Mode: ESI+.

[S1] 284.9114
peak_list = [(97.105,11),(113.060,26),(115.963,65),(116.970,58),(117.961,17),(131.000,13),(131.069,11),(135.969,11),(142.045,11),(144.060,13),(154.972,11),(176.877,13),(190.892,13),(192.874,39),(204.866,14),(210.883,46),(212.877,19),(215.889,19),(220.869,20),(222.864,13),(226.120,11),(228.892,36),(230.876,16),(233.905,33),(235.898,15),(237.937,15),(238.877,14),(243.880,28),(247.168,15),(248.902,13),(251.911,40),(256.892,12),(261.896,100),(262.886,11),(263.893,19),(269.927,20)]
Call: Reads as inorganic or metal-containing ion. Retention time: 9.8 min.

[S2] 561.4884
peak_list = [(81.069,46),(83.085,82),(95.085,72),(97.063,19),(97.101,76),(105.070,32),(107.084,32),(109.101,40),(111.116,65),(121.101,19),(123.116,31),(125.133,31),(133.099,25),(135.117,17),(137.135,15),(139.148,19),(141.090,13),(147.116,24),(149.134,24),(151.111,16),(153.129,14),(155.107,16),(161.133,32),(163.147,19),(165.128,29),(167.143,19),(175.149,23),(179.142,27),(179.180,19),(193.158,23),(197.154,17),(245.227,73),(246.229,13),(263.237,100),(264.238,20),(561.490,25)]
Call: Ion formula C36H65O4+; adduct and structure open. Class: Fatty Acyls. Retention time: 9.8 min.
Peak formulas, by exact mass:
- 81.069 = C6H9+
- 83.085 = C6H11+
- 95.085 = C7H11+
- 97.101 = C7H13+
- 105.070 = C8H9+
- 109.101 = C8H13+
- 111.116 = C8H15+
- 121.101 = C9H13+
- 123.116 = C9H15+
- 125.133 = C9H17+
- 135.117 = C10H15+
- 139.148 = C10H19+
- 141.090 = C8H13O2+
- 147.116 = C11H15+
- 151.111 = C10H15O+
- 155.107 = C9H15O2+
- 163.147 = C12H19+
- 167.143 = C11H19O+
- 179.142 = C12H19O+
- 193.158 = C13H21O+
- 561.490 = C36H65O4+ (precursor)

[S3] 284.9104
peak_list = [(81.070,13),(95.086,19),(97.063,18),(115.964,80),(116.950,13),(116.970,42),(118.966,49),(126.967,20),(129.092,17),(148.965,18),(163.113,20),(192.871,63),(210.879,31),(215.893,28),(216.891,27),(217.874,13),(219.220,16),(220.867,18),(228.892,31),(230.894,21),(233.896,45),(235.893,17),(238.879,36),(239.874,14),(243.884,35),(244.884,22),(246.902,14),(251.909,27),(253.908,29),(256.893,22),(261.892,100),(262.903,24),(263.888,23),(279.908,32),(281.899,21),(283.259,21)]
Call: Reads as inorganic or metal-containing ion. Retention time: 9.8 min.

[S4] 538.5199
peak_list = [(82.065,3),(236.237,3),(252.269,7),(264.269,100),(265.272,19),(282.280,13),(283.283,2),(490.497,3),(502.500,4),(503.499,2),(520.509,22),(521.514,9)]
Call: Ion formula C34H68NO3+; adduct and structure open. Retention time: 9.8 min.

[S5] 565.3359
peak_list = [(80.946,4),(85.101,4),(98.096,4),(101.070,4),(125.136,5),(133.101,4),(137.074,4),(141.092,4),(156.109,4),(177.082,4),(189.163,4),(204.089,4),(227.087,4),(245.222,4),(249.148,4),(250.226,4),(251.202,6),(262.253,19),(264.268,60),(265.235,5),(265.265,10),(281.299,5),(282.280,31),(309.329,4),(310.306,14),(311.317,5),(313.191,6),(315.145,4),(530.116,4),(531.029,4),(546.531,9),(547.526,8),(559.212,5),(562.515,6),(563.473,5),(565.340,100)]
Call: By mass alone: 133.101 C10H13+, 101.070 C4H9N2O+, 98.096 C6H12N+, 85.101 C6H13+. No formula scored well. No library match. Retention time: 10.0 min.

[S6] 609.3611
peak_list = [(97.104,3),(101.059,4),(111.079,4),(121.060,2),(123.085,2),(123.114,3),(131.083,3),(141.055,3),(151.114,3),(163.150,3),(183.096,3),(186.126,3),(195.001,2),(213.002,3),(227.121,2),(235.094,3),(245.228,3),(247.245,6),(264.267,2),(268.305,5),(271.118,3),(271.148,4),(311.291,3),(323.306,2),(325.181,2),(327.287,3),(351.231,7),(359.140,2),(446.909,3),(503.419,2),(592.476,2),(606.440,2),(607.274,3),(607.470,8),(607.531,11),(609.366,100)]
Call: By mass alone: 141.055 C7H9O3+. No formula scored well. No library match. Retention time: 9.9 min.

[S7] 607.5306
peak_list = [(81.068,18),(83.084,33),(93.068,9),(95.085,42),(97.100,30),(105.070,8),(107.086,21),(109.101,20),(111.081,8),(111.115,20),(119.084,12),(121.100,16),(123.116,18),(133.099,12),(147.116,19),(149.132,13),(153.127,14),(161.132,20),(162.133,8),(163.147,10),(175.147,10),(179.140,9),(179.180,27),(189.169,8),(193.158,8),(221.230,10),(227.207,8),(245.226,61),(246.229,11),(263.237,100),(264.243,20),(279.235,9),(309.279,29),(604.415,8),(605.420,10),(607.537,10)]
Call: Ion formula probably C38H71O5+. Retention time: 9.8 min.

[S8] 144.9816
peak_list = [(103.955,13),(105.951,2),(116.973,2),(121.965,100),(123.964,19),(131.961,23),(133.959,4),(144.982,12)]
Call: Reads as inorganic or metal-containing ion. Retention time: 10.0 min.

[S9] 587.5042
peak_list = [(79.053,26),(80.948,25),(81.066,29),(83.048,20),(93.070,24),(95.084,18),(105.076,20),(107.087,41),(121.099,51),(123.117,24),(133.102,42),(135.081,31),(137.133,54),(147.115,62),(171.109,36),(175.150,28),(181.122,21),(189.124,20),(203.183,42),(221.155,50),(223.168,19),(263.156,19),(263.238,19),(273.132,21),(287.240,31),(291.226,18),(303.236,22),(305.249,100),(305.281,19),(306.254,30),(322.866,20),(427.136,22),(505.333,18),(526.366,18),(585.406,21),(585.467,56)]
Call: Ion formula probably C38H67O4+. Retention time: 10.0 min.

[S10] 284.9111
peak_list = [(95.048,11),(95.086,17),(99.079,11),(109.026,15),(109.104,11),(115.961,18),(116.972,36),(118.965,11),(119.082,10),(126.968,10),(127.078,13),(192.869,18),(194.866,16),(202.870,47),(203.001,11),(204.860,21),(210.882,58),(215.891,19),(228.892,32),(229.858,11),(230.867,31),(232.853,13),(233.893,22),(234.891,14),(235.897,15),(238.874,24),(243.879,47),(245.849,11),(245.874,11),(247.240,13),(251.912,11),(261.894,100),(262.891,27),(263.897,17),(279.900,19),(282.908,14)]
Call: Reads as inorganic or metal-containing ion. Retention time: 9.8 min.

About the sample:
Organism or sample type: Homo sapiens
Mass spectrometer: maXis
Sample metadata: clinical group: vaginal birth; extract: 90% EtOH; material: stool; treatment: antibiotic use within <6 months
Title: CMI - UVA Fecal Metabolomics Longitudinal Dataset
